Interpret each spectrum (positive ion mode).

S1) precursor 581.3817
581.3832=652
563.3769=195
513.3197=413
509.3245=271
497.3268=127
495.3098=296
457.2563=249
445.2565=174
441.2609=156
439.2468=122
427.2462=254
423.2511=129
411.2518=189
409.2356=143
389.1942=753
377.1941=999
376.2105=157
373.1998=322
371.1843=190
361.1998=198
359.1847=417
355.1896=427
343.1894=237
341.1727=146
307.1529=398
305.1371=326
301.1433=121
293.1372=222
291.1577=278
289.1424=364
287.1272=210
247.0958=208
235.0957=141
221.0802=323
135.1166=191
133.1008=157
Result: Ion formula probably C36H53O6+. Eluted at 8.9 min.
Assigned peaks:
581.3832 C36H53O6+ (precursor)
513.3197 C31H45O6+ loss of C5H8
509.3245 C32H45O5+ loss of C4H8O
497.3268 C31H45O5+ loss of C5H8O
495.3098 C31H43O5+ loss of C5H10O
457.2563 C27H37O6+
445.2565 C26H37O6+
441.2609 C27H37O5+
439.2468 C27H35O5+
427.2462 C26H35O5+
423.2511 C27H35O4+
411.2518 C26H35O4+
409.2356 C26H33O4+
389.1942 C22H29O6+
377.1941 C21H29O6+
373.1998 C22H29O5+
371.1843 C22H27O5+
361.1998 C21H29O5+
359.1847 C21H27O5+
355.1896 C22H27O4+
343.1894 C21H27O4+
341.1727 C21H25O4+
307.1529 C17H23O5+
305.1371 C17H21O5+
301.1433 C18H21O4+
293.1372 C16H21O5+
291.1577 C17H23O4+
289.1424 C17H21O4+
287.1272 C17H19O4+
247.0958 C14H15O4+
235.0957 C13H15O4+
221.0802 C12H13O4+
135.1166 C10H15+
133.1008 C10H13+

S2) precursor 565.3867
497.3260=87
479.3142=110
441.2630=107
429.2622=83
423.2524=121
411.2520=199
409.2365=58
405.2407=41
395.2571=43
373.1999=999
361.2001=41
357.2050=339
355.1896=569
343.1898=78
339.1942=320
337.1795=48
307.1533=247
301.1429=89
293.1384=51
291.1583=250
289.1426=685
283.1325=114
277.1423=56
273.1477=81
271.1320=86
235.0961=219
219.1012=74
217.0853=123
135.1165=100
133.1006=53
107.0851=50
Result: Ion formula probably C36H53O5+. Eluted at 8.9 min.
Assigned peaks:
497.3260 C31H45O5+ loss of C5H8
479.3142 C31H43O4+ loss of C5H10O
441.2630 C27H37O5+
429.2622 C26H37O5+
423.2524 C27H35O4+
411.2520 C26H35O4+
409.2365 C26H33O4+
405.2407 C27H33O3+
395.2571 C26H35O3+
373.1999 C22H29O5+
361.2001 C21H29O5+
357.2050 C22H29O4+
355.1896 C22H27O4+
343.1898 C21H27O4+
339.1942 C22H27O3+
337.1795 C22H25O3+
307.1533 C17H23O5+
301.1429 C18H21O4+
293.1384 C16H21O5+
291.1583 C17H23O4+
289.1426 C17H21O4+
283.1325 C18H19O3+
277.1423 C16H21O4+
273.1477 C17H21O3+
271.1320 C17H19O3+
235.0961 C13H15O4+
219.1012 C13H15O3+
217.0853 C13H13O3+
135.1165 C10H15+
133.1006 C10H13+
107.0851 C8H11+

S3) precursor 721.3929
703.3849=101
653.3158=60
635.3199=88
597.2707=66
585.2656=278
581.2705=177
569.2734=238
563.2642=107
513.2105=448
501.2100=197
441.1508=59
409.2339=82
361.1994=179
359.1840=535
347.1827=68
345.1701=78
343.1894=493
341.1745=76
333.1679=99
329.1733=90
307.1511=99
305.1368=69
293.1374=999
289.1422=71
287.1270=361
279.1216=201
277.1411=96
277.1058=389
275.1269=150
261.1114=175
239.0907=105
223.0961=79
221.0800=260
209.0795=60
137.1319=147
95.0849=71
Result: Ranked ion formulas (unconfirmed): C42H57O10+ (100% of fragment height). If right, neutral C42H56O10, [M+H]+. If C42H57O10+: fragment formulas: 703.3849 C42H55O9+, 635.3199 C37H47O9+, 585.2656 C32H41O10+, 581.2705 C33H41O9+, 569.2734 C32H41O9+, 563.2642 C33H39O8+, 513.2105 C28H33O9+, 501.2100 C27H33O9+, 361.1994 C21H29O5+, 359.1840 C21H27O5+, 347.1827 C20H27O5+, 345.1701 C20H25O5+, 343.1894 C21H27O4+, 341.1745 C21H25O4+, 333.1679 C19H25O5+, 329.1733 C20H25O4+, 305.1368 C17H21O5+, 293.1374 C16H21O5+, 289.1422 C17H21O4+, 287.1270 C17H19O4+, 279.1216 C15H19O5+, 277.1058 C15H17O5+, 275.1269 C16H19O4+, 261.1114 C15H17O4+, 239.0907 C12H15O5+, 223.0961 C12H15O4+, 221.0800 C12H13O4+, 209.0795 C11H13O4+, 137.1319 C10H17+, 95.0849 C7H11+. Eluted at 8.9 min.

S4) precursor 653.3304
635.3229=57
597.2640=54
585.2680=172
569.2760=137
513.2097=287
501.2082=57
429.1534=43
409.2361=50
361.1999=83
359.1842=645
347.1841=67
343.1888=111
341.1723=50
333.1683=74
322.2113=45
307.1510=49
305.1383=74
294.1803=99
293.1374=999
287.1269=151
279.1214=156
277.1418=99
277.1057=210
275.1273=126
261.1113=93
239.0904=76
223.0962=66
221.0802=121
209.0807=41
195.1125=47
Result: Ion formula probably C33H50N4NaO6S+. A better scan would help confirm this. Eluted at 8.9 min.
Assigned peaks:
635.3229 C33H48N4NaO5S+ loss of H2O
585.2680 C28H42N4NaO6S+ loss of C5H8
429.1534 C19H26N4NaO4S+
322.2113 C17H28N3O3+
294.1803 C15H24N3O3+
221.0802 C12H13O4+
195.1125 C10H15N2O2+
Candidates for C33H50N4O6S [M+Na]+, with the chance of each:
Remikiren, CC(C)(C)S(=O)(=O)CC(Cc1ccccc1)C(=O)NC(Cc1cnc[nH]1)C(=O)NC(CC1CCCCC1)C(O)C(O)C1CC1: 25%
none of these: 75%

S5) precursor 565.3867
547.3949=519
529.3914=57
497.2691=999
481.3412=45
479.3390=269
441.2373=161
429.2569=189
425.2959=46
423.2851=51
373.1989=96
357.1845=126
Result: Ion formula probably C36H53O5+. A better scan would help confirm this. Much of the strong signal is not assigned to this ion. Eluted at 8.9 min.

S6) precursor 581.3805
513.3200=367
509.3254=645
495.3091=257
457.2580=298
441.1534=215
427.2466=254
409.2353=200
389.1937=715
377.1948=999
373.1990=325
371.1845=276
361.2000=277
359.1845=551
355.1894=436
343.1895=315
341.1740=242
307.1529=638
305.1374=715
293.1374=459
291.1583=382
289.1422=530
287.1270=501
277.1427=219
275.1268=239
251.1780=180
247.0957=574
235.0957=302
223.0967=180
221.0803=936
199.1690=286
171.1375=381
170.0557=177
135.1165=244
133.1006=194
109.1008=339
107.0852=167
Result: Ion formula probably C36H53O6+. Eluted at 8.8 min.
Assigned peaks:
513.3200 C31H45O6+ loss of C5H8
509.3254 C32H45O5+ loss of C4H8O
495.3091 C31H43O5+ loss of C5H10O
457.2580 C27H37O6+
427.2466 C26H35O5+
409.2353 C26H33O4+
389.1937 C22H29O6+
377.1948 C21H29O6+
373.1990 C22H29O5+
371.1845 C22H27O5+
361.2000 C21H29O5+
359.1845 C21H27O5+
355.1894 C22H27O4+
343.1895 C21H27O4+
341.1740 C21H25O4+
307.1529 C17H23O5+
305.1374 C17H21O5+
293.1374 C16H21O5+
291.1583 C17H23O4+
289.1422 C17H21O4+
287.1270 C17H19O4+
277.1427 C16H21O4+
275.1268 C16H19O4+
251.1780 C19H23+
247.0957 C14H15O4+
235.0957 C13H15O4+
223.0967 C12H15O4+
221.0803 C12H13O4+
199.1690 C12H23O2+
171.1375 C10H19O2+
135.1165 C10H15+
133.1006 C10H13+
109.1008 C8H13+
107.0852 C8H11+

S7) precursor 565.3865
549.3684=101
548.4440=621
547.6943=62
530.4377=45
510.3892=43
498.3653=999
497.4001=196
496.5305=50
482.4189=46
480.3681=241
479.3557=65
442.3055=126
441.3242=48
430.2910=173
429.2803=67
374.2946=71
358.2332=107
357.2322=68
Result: Ion formula probably C36H53O5+. A better scan would help confirm this. Much of the strong signal is not assigned to this ion. Eluted at 8.9 min.

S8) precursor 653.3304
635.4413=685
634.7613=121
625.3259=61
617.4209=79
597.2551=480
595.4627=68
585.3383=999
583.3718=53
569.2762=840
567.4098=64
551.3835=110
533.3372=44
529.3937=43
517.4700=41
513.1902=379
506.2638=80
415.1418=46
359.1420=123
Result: Ion formula probably C33H50N4NaO6S+. A better scan would help confirm this. Eluted at 8.9 min.
Assigned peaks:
513.1902 C24H32N3NaO6S+•
415.1418 C20H23N4O4S+
Candidates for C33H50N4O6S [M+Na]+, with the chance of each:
Remikiren, CC(C)(C)S(=O)(=O)CC(Cc1ccccc1)C(=O)NC(Cc1cnc[nH]1)C(=O)NC(CC1CCCCC1)C(O)C(O)C1CC1: 25%
none of these: 75%

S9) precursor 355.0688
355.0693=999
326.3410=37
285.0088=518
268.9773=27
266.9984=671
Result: Reads as siloxane background ion. Eluted at 8.8 min.

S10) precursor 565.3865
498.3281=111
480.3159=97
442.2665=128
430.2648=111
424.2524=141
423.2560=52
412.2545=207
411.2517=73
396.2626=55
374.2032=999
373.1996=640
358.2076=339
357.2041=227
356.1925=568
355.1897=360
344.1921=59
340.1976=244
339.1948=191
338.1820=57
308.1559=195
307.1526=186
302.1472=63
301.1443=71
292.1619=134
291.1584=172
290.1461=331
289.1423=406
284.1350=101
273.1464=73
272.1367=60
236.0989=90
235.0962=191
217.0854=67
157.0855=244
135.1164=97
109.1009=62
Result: Ion formula probably C36H53O5+. Much of the strong signal is not assigned to this ion. Eluted at 8.9 min.

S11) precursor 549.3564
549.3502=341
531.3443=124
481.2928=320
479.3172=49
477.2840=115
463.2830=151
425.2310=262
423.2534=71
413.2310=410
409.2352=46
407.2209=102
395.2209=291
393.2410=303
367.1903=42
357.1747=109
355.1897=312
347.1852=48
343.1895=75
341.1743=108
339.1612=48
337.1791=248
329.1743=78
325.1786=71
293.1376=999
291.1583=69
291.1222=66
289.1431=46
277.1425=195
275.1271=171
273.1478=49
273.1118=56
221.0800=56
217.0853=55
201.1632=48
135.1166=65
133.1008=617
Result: Ion formula probably C36H45N4O+. A better scan would help confirm this. Eluted at 8.9 min.
Assigned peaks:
531.3443 C36H43N4+ loss of H2O
481.2928 C31H37N4O+ loss of C5H8
463.2830 C31H35N4+ loss of C5H10O
425.2310 C27H29N4O+
423.2534 C28H31N4+
413.2310 C26H29N4O+
407.2209 C27H27N4+
395.2209 C26H27N4+
367.1903 C24H23N4+
355.1897 C23H23N4+
347.1852 C21H23N4O+
343.1895 C22H23N4+
341.1743 C22H21N4+
329.1743 C21H21N4+
293.1376 C17H17N4O+
291.1583 C18H19N4+
291.1222 C17H15N4O+
289.1431 C18H17N4+
275.1271 C17H15N4+
273.1118 C17H13N4+
201.1632 C15H21+
135.1166 C10H15+
133.1008 C10H13+

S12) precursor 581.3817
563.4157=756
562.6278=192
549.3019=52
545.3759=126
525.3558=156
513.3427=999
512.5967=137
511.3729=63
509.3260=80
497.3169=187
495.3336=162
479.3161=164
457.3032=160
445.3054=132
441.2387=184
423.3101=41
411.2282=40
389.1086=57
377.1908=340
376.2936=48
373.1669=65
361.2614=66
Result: Ion formula probably C36H53O6+. A better scan would help confirm this. Much of the strong signal is not assigned to this ion. Eluted at 8.9 min.

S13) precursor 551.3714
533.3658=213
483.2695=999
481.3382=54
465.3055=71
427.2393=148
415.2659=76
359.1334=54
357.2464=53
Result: Ion formula probably C35H51O5+. A better scan would help confirm this. Much of the strong signal is not assigned to this ion. Eluted at 8.8 min.

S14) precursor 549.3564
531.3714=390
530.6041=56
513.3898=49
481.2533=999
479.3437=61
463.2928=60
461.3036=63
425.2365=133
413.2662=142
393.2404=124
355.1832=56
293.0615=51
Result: Ion formula probably C36H45N4O+. A better scan would help confirm this. Much of the strong signal is not assigned to this ion. Eluted at 8.9 min.

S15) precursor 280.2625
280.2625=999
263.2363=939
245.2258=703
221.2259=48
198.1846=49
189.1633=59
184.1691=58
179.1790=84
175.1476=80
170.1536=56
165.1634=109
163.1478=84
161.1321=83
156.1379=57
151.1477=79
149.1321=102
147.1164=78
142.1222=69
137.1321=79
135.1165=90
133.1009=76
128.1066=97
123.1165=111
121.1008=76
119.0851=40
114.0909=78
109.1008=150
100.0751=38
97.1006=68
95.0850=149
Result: C18H34NO+; most likely C18H33NO as [M+H]+. No structure assigned. Class: Fatty Acyls. Eluted at 8.8 min.
Assigned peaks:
280.2625 C18H34NO+ (precursor)
263.2363 C18H31O+ loss of NH3
245.2258 C18H29+ loss of H2O + NH3
221.2259 C16H29+ loss of C2H5NO
198.1846 C12H24NO+ loss of C6H10
184.1691 C11H22NO+ loss of C7H12
179.1790 C13H23+
170.1536 C10H20NO+
165.1634 C12H21+
163.1478 C12H19+
156.1379 C9H18NO+
151.1477 C11H19+
149.1321 C11H17+
147.1164 C11H15+
142.1222 C8H16NO+
137.1321 C10H17+
135.1165 C10H15+
133.1009 C10H13+
128.1066 C7H14NO+
123.1165 C9H15+
121.1008 C9H13+
119.0851 C9H11+
114.0909 C6H12NO+
109.1008 C8H13+
100.0751 C5H10NO+
97.1006 C7H13+
95.0850 C7H11+

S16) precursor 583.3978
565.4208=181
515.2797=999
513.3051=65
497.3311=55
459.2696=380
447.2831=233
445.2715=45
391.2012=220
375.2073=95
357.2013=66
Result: Composition C36H55O6+; not identified further. A better scan would help confirm this. Much of the strong signal is not assigned to this ion. Eluted at 8.9 min.

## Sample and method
Source given for the study: soil microbial community
MS platform: LTQ Orbitrap Velos Pro
Method: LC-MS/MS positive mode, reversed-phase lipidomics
Time: 20 min after wet-up
Treatment: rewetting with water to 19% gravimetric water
Material: arid grassland soil
Project: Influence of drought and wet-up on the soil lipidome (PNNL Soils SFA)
